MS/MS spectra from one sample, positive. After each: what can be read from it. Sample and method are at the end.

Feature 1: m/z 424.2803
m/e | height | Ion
107.086 | 3.5 | 
116.069 | 9.0 | 
128.077 | 3.3 | 
149.129 | 4.6 | 
168.137 | 11.7 | C10H18NO+
169.137 | 7.6 | 
177.128 | 3.1 | 
196.133 | 100.0 | C11H18NO2+
197.135 | 7.6 | 
205.167 | 3.5 | 
209.134 | 4.5 | 
275.197 | 4.5 | 
277.227 | 3.2 | 
289.229 | 3.4 | 
309.218 | 59.2 | C17H29N2O3+
310.222 | 15.7 | 
314.242 | 4.1 | C16H32N3O3+
315.234 | 3.5 | 
317.237 | 4.4 | 
333.224 | 3.4 | 
351.233 | 5.5 | 
355.266 | 4.4 | 
369.240 | 5.7 | 
371.262 | 8.3 | 
387.255 | 7.5 | 
388.262 | 3.5 | 
405.259 | 8.7 | 
422.317 | 5.1 | 
Assignment: C22H38N3O5+; most likely C22H37N3O5 as [M+H]+. No structure assigned. This scan alone may not settle the call. Confidence 0.76. It comes off at 291 s.

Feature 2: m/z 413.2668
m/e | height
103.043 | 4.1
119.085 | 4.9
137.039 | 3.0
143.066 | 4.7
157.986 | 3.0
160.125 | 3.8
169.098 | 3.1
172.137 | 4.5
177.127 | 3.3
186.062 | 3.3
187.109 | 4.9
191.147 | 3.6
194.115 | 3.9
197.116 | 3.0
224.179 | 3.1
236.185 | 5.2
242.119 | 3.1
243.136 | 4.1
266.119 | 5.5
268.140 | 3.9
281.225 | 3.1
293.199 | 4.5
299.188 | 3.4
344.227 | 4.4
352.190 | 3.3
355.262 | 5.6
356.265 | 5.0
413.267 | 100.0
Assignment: Ion formula probably C24H38NaO4+. It comes off at 287 s.

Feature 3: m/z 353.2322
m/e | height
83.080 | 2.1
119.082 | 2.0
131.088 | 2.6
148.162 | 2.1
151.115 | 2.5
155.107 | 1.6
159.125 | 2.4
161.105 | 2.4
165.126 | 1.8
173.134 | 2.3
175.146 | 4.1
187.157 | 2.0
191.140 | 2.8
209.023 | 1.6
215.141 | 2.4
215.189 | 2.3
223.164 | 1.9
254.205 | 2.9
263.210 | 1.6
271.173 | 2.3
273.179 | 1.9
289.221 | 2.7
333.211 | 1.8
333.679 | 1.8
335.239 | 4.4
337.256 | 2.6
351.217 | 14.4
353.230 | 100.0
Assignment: Ion formula probably C20H33O5+. This scan alone may not settle the call. It comes off at 298 s.

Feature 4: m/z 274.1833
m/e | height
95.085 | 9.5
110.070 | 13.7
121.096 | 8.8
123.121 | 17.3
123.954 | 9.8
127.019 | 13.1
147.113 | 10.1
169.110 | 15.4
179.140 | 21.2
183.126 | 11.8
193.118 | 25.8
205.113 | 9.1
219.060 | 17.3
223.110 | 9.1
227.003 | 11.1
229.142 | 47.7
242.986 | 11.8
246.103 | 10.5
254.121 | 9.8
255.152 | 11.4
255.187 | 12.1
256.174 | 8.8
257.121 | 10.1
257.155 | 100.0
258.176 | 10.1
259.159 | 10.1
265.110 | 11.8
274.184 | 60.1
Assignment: Ion formula probably C14H28NO2S+. Much of the strong signal is not assigned to this ion. It comes off at 300 s.

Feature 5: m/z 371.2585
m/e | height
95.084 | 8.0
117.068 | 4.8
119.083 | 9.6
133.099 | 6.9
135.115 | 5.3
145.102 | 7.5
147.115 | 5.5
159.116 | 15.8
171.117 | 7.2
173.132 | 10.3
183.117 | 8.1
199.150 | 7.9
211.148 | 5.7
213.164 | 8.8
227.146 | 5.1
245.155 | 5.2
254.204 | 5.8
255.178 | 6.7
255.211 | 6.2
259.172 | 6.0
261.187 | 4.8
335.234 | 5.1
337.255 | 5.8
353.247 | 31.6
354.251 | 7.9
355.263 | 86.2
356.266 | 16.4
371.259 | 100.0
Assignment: C24H35O3+; most likely C24H38O5 as [M+H-2H2O]+. No structure assigned. It comes off at 280 s.

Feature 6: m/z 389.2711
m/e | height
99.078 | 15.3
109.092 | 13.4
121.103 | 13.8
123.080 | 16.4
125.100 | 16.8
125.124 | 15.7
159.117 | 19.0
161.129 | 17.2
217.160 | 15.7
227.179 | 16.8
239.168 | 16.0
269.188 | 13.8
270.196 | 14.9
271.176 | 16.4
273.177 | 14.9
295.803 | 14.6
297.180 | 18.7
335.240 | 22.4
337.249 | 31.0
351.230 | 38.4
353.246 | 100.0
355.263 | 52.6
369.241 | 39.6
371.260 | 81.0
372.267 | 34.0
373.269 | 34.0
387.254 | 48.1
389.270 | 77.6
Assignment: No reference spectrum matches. No confident formula. Precursor loses H2O to 371.260, 3 H2O to 335.240. By mass alone: 159.117 C12H15+, 123.080 C8H11O+. It comes off at 303 s.

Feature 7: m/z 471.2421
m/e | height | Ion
101.058 | 4.4 | C5H9O2+
131.084 | 6.8 | 
133.100 | 5.6 | C10H13+
135.115 | 6.4 | 
147.115 | 4.7 | 
149.131 | 5.1 | C11H17+
157.103 | 4.7 | 
159.117 | 9.8 | C12H15+
161.130 | 4.9 | 
163.111 | 4.4 | C11H15O+
165.125 | 4.0 | 
175.149 | 5.4 | 
195.142 | 7.5 | 
213.165 | 7.0 | 
223.148 | 4.9 | C17H19+
227.183 | 5.5 | C14H27S+
247.170 | 3.9 | 
319.245 | 8.0 | C21H35S+
337.253 | 24.9 | 
338.257 | 4.9 | 
355.264 | 100.0 | C21H39O2S+
356.260 | 14.5 | 
357.274 | 4.8 | 
373.273 | 35.0 | C24H37O3+ (loss of H2O4S)
374.280 | 5.5 | 
453.230 | 9.5 | C24H37O6S+ (loss of H2O)
469.350 | 3.8 | 
471.241 | 38.7 | C24H39O7S+ (precursor)
Assignment: Ion formula probably C24H39O7S+. Confidence 0.78. It comes off at 279 s.

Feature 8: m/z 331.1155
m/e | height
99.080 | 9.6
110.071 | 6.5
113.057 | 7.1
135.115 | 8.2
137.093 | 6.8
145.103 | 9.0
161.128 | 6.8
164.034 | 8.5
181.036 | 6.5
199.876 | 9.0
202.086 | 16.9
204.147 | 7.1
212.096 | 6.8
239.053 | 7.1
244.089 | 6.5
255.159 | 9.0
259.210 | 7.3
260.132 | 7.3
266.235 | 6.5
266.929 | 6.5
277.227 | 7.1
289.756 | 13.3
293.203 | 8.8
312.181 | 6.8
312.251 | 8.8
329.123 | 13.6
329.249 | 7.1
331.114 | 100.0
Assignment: Ion formula probably C16H20NaO6+. It comes off at 299 s.

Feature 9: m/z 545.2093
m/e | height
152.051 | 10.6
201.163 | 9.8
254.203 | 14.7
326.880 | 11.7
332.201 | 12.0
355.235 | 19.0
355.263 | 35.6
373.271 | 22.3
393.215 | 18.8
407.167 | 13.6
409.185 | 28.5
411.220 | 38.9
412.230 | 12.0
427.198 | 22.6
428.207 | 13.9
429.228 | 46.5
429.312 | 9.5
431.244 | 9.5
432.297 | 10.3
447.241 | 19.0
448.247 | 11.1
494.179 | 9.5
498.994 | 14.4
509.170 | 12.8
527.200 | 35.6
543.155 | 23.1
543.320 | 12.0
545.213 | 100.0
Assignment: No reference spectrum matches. Tentative formulas, best first: C23H37N4O7S2+, score 0.09. It comes off at 289 s.

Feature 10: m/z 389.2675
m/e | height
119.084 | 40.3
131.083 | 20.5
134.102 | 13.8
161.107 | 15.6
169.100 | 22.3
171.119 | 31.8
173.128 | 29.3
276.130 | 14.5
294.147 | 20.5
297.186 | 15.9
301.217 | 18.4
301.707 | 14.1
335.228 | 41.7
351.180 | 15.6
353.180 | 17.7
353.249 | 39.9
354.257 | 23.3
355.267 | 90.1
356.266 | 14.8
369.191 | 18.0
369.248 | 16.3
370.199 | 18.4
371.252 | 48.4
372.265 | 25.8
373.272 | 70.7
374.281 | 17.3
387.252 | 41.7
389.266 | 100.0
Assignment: Ion formula probably C24H37O4+. This scan alone may not settle the call. It comes off at 301 s.

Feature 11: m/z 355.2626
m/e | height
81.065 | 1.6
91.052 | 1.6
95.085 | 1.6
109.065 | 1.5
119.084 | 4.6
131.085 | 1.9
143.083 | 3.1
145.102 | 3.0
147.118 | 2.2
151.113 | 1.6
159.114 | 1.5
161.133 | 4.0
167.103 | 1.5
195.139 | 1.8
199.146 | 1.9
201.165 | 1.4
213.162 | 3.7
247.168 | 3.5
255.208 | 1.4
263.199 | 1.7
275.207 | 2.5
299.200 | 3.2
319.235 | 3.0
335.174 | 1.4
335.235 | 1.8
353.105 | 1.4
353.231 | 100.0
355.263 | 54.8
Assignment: Ion formula probably C24H35O2+. This scan alone may not settle the call. Much of the strong signal is not assigned to this ion. It comes off at 297 s.

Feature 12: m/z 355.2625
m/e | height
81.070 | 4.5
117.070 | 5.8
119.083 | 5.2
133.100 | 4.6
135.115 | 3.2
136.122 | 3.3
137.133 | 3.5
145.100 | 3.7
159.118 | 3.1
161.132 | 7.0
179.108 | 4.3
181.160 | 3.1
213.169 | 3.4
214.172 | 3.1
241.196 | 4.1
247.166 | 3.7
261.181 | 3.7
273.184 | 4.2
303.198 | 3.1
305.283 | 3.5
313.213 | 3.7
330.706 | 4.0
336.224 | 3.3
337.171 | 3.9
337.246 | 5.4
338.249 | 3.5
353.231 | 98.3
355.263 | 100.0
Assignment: The ion is C24H35O2+. This scan alone may not settle the call. It comes off at 300 s.

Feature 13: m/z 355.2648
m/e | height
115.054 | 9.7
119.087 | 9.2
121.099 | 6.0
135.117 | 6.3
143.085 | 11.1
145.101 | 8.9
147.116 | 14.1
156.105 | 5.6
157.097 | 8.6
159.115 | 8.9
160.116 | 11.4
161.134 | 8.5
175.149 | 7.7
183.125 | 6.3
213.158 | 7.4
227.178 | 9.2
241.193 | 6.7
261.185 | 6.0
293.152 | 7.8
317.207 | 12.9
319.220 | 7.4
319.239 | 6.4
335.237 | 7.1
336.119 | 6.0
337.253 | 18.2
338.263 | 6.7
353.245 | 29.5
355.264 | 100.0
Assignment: The ion is C24H35O2+. This scan alone may not settle the call. It comes off at 278 s.

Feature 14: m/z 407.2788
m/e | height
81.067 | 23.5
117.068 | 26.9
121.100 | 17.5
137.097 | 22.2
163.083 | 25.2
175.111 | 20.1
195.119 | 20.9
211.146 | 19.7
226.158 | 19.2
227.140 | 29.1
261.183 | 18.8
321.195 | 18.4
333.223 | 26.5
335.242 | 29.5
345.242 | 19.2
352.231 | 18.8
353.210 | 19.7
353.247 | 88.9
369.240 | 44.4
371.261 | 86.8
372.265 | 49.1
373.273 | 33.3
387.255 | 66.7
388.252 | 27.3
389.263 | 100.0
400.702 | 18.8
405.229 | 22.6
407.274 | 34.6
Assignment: C24H39O5+; most likely C24H38O5 as [M+H]+. No structure assigned. It comes off at 295 s.

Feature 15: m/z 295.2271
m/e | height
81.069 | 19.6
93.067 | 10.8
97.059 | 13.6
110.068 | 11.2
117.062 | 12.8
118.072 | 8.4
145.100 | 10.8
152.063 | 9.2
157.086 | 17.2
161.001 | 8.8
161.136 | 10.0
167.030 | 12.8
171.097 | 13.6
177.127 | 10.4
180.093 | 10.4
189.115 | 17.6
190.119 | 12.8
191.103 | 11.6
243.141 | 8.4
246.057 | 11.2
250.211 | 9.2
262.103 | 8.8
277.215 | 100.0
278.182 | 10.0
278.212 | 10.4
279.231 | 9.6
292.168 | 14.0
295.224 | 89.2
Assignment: The ion is C18H31O3+. It comes off at 297 s.

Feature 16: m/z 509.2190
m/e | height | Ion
119.084 | 1.8 | 
123.115 | 1.3 | 
181.114 | 1.0 | 
213.122 | 2.2 | 
337.233 | 1.3 | 
355.259 | 5.4 | C22H36NaO2+
356.265 | 3.5 | 
367.182 | 1.1 | 
371.259 | 3.1 | 
373.270 | 6.4 | C22H38NaO3+
374.267 | 1.5 | 
391.282 | 2.1 | 
406.292 | 1.9 | 
408.307 | 3.3 | 
411.251 | 100.0 | C24H36NaO4+ (loss of H2O4S)
412.255 | 24.5 | 
413.265 | 15.1 | C24H38NaO4+ (loss of O4S)
414.266 | 1.9 | 
426.301 | 1.8 | 
429.263 | 35.4 | 
430.264 | 10.8 | 
431.268 | 2.2 | 
471.239 | 2.8 | 
506.278 | 3.1 | 
507.238 | 1.3 | 
507.356 | 1.2 | 
509.219 | 14.3 | C24H38NaO8S+ (precursor)
Assignment: C24H38NaO8S+; most likely C24H38O8S as [M+Na]+. No structure assigned. This scan alone may not settle the call. Confidence 0.76. It comes off at 279 s.

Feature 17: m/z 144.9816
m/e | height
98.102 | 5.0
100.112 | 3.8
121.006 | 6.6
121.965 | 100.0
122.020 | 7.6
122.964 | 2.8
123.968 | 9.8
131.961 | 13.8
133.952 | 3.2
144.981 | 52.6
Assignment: Reads as inorganic or metal-containing ion. This scan alone may not settle the call. Confidence 0.73. It comes off at 299 s.

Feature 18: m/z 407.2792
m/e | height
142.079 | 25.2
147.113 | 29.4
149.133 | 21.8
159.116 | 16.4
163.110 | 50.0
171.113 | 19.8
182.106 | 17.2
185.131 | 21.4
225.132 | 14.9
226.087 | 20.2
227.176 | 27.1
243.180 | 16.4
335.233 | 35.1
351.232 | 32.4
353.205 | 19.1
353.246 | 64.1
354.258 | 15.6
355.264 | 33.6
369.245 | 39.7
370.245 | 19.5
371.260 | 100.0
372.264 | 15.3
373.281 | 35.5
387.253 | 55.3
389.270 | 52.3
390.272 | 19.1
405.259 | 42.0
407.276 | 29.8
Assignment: C24H39O5+; most likely C24H38O5 as [M+H]+. No structure assigned. It comes off at 294 s.

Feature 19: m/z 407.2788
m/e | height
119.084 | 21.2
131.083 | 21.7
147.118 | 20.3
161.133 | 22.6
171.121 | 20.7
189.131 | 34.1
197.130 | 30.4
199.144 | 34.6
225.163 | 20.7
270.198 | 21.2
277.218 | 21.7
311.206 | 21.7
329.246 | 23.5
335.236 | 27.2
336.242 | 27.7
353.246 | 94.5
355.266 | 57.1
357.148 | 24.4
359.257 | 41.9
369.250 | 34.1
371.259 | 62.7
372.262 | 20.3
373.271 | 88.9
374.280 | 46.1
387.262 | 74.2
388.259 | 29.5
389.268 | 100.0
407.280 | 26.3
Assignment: The ion is C24H39O5+. It comes off at 293 s.

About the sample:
Organism or sample type: Mus musculus
Mass spectrometer: maXis
Time: 6 months
Treatment: high-fat diet
Strain: C57Bl/6
Extract: ethanol-water (9:1)
Material: feces
Method: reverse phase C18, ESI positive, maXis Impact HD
Antibiotics: none
Health: NASH, obesity, no IgA
Genotype: Iga knockout
Data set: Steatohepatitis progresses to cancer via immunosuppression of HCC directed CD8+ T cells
